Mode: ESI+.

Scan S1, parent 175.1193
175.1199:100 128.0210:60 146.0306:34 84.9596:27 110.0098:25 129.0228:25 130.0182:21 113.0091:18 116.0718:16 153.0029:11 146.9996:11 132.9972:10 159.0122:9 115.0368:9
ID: Tentative composition C6H15N4O2+. The call may need more than this one scan. Much of the strong signal is not assigned to this ion. Eluted at 1.3 min.

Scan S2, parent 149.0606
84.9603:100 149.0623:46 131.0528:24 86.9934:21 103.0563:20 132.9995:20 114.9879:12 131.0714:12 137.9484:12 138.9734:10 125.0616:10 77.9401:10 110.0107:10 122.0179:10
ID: Tentative composition C9H9O2+. This scan alone may not settle the call. Much of the strong signal is not assigned to this ion. Eluted at 1.2 min.

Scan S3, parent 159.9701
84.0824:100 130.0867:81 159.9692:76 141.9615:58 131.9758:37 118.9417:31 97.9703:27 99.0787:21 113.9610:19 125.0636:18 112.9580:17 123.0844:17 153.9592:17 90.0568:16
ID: Tentative composition C4H2NO4S+. This scan alone may not settle the call. Much of the strong signal is not assigned to this ion. Eluted at 0.7 min.

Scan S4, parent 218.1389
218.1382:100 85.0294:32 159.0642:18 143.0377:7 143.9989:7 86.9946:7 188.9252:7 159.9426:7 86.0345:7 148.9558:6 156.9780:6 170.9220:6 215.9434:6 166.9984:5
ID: The ion is C10H20NO4+. Eluted at 1.0 min.

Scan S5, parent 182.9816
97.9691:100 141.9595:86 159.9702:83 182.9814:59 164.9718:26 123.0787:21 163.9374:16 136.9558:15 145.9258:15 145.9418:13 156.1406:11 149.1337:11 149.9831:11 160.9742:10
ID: Likely inorganic or metal-containing ion. (p = 0.65). Eluted at 1.3 min.

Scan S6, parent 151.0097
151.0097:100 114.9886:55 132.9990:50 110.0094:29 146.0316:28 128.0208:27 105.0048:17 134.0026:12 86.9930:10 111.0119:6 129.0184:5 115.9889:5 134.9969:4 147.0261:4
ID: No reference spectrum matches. No formula scored well. Precursor loses H2O to 132.9990, 2 H2O to 114.9886, CH2O2 to 105.0048, CH2O2 + H2O to 86.9930. Eluted at 1.3 min.

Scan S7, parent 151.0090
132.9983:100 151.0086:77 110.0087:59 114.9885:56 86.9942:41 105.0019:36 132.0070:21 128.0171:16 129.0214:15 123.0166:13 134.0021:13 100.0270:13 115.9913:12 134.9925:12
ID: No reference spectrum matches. No formula scored well. Precursor loses H2O to 132.9983, 2 H2O to 114.9885, CH2O2 + H2O to 86.9942. Eluted at 1.2 min.

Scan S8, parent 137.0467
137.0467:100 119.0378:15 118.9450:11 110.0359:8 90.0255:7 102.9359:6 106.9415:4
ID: Tentative composition C5H5N4O+. Possibly formed in the source. Eluted at 1.0 min.

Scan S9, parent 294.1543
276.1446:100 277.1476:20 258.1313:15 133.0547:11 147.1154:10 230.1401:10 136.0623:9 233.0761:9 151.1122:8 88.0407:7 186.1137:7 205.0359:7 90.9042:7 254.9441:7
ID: Ion C12H24NO7+, likely [M+H]+ of C12H23NO7; structure open. (p = 0.79). Eluted at 0.7 min.
Peak formulas, by exact mass: 276.1446 C12H22NO6+ (H2O lost) | 230.1401 C11H20NO4+ (CH2O2 + H2O lost) | 186.1137 C9H16NO3+ | 151.1122 C10H15O+

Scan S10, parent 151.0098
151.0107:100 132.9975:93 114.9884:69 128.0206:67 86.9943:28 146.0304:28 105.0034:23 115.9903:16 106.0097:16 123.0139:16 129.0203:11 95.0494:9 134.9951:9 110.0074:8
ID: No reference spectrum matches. No formula scored well. Precursor loses 2 H2O to 114.9884, CH2O2 + H2O to 86.9943. Eluted at 1.1 min.

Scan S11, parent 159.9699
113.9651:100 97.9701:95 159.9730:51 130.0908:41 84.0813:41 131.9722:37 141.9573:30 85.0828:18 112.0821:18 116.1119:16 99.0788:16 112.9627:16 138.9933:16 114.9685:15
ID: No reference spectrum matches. No formula scored well. Precursor loses CH2O2 to 113.9651. Eluted at 0.7 min.

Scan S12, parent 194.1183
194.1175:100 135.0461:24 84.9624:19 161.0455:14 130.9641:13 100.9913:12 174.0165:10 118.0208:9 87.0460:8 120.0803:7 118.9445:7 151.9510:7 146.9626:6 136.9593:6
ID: Tentative composition C11H16NO2+. This scan alone may not settle the call. Eluted at 1.3 min.

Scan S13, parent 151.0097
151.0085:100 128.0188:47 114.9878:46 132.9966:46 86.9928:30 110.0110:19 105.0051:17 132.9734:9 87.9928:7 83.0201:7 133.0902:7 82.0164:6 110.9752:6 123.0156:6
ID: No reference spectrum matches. No formula scored well. Precursor loses CO to 123.0156, CH2O2 to 105.0051, CH2O2 + H2O to 86.9928. Eluted at 1.2 min.

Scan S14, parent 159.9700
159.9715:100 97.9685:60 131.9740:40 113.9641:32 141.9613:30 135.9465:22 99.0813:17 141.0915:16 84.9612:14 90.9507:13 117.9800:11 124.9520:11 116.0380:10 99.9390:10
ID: Likely inorganic or metal-containing ion. (p = 0.65). Eluted at 0.9 min.

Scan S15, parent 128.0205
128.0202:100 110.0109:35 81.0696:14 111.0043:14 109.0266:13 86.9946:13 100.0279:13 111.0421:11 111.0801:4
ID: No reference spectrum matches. No formula scored well. Precursor loses H2O to 110.0109. Eluted at 0.9 min.

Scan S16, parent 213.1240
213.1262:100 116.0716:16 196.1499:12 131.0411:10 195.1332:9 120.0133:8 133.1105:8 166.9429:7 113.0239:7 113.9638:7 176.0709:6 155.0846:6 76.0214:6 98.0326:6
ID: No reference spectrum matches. No formula scored well. Low-mass fragments fit 116.0716 C5H10NO2+, 113.0239 C5H5O3+. Eluted at 0.7 min.

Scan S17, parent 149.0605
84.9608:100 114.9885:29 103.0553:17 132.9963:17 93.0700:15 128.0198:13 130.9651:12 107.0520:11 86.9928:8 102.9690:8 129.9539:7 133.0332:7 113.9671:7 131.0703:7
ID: Tentative composition C9H9O2+. This scan alone may not settle the call. Much of the strong signal is not assigned to this ion. Eluted at 1.2 min.

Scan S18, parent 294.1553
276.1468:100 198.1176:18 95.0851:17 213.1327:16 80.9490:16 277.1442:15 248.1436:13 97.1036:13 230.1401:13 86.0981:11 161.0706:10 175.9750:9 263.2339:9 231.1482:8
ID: Ion C12H24NO7+, likely [M+H]+ of C12H23NO7; structure open. This scan alone may not settle the call. (p = 0.75). Eluted at 0.7 min.
Peak formulas, by exact mass: 276.1468 C12H22NO6+ (H2O lost) | 230.1401 C11H20NO4+ (CH2O2 + H2O lost) | 95.0851 C7H11+

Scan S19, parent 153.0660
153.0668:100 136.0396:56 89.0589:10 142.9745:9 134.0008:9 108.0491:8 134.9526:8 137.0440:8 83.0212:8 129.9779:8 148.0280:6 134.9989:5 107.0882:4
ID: Ion C7H9N2O2+, likely [M+H]+ of C7H8N2O2; structure open. Eluted at 0.9 min.

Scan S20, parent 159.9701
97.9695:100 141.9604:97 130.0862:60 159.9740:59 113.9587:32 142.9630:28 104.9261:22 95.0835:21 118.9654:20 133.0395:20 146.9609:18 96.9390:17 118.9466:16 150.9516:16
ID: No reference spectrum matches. No formula scored well. Precursor loses H2O to 141.9604. Eluted at 1.0 min.

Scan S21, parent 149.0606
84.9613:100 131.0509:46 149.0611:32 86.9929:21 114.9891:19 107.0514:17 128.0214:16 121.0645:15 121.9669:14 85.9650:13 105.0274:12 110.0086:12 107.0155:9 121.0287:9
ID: Tentative composition C9H9O2+. This scan alone may not settle the call. Much of the strong signal is not assigned to this ion. Eluted at 1.2 min.

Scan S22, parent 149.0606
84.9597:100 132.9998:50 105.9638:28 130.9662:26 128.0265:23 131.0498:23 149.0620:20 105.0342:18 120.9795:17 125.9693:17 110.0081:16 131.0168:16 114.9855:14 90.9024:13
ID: The ion is C9H9O2+. This scan alone may not settle the call. Much of the strong signal is not assigned to this ion. Eluted at 1.2 min.

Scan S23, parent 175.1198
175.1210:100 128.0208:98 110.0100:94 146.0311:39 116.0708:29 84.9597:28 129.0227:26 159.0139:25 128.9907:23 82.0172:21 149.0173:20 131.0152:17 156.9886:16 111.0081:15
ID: Tentative composition C6H15N4O2+. The call may need more than this one scan. Much of the strong signal is not assigned to this ion. Eluted at 1.4 min.

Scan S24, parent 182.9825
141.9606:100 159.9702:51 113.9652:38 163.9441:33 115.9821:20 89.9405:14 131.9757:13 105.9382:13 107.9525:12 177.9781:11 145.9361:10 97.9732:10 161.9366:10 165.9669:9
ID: Likely inorganic or metal-containing ion. (p = 0.65). Eluted at 1.3 min.

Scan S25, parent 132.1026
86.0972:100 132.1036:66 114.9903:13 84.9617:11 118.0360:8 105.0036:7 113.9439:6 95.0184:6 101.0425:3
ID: Ion C6H14NO2+, likely [M+H]+ of C6H13NO2; structure open. (p = 0.70). Eluted at 0.9 min.
Possible structures for C6H13NO2 [M+H]+ (probability): Leucine, CC(C)CC(N)C(=O)O: 17% | Isoleucine, CCC(C)C(N)C(=O)O: 3% | something else: 80%
Peak formulas, by exact mass: 132.1036 precursor | 86.0972 C5H12N+ (CH2O2 lost)

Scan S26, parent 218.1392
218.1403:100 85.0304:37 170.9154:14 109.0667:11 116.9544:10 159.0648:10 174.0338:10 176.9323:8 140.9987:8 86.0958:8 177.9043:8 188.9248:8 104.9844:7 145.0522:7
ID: The ion is C10H20NO4+. This scan alone may not settle the call. Eluted at 1.0 min.

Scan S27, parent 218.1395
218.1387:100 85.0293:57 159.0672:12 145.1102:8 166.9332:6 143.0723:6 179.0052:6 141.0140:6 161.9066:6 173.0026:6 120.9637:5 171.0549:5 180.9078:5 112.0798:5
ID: The ion is C10H20NO4+. This scan alone may not settle the call. (p = 0.95). Eluted at 1.0 min.
Peak formulas, by exact mass: 218.1387 precursor | 85.0293 C4H5O2+

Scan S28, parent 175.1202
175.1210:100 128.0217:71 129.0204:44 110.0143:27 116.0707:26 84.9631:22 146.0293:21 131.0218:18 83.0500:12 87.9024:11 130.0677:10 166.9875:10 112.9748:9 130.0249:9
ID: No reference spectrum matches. No formula scored well. Low-mass fragments fit 116.0707 C5H10NO2+. Eluted at 1.3 min.

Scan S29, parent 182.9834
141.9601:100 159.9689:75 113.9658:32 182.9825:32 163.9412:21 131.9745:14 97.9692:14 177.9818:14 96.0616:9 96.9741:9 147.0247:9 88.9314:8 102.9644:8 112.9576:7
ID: Likely inorganic or metal-containing ion. (p = 0.80). Eluted at 1.4 min.

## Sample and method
Organism or sample type: Mus musculus
MS platform: maXis 4G
Preparation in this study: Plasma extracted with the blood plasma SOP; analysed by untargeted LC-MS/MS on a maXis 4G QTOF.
Group: germ-free mouse
Title: Nobel twin study blood plasma
